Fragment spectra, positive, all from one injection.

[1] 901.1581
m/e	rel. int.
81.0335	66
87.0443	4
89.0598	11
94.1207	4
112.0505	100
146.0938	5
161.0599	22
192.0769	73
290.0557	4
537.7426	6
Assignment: Small ions: 112.0505 C4H6N3O+, 89.0598 C4H9O2+, 81.0335 C5H5O+. No formula scored well. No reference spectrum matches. Retention time: 6.6 min.

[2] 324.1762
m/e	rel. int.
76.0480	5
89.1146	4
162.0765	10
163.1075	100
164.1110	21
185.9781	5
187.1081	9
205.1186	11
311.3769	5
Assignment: C12H26N3O7+; most likely C12H25N3O7 as [M+H]+. No structure assigned. Likely class: Organooxygen compounds. Confidence 0.95. Retention time: 8.2 min.
Ranked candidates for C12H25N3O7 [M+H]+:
- 4-O-(6-Amino-6-deoxy-glucopyranosyl)-2-deoxy-streptamine, NCC1OC(OC2C(N)CC(N)C(O)C2O)C(O)C(O)C1O (21%)
- Paromamine, NC1CC(N)C(OC2OC(CO)C(O)C(O)C2N)C(O)C1O (19%)
- Tobramycin, fragment AB or degraded, NC1CC(N)C(OC2OC(CO)C(O)C(N)C2O)C(O)C1O (18%)
- none of these (42%)
Peak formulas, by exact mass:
- 162.0765 C6H12NO4+
- 163.1075 C6H15N2O3+
- 187.1081 C8H15N2O3+
- 205.1186 C8H17N2O4+

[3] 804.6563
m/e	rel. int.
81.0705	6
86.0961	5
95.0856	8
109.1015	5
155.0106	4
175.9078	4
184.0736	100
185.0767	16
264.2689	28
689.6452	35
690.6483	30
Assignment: Small ions: 109.1015 C8H13+, 95.0856 C7H11+. No formula scored well. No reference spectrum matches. Retention time: 12.8 min.

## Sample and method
Organism: Homo sapiens
Mass spectrometer: Q Exactive
Material: sputum
Clinical group: cystic fibrosis
Treatment: tobramycin
Method: HILIC positive DDA Q Exactive
Extract: methanol, then water/methanol 4:1
Title: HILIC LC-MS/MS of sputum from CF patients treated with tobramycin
Keywords: Cystic fibrosis, HILIC, Sputum
MassIVE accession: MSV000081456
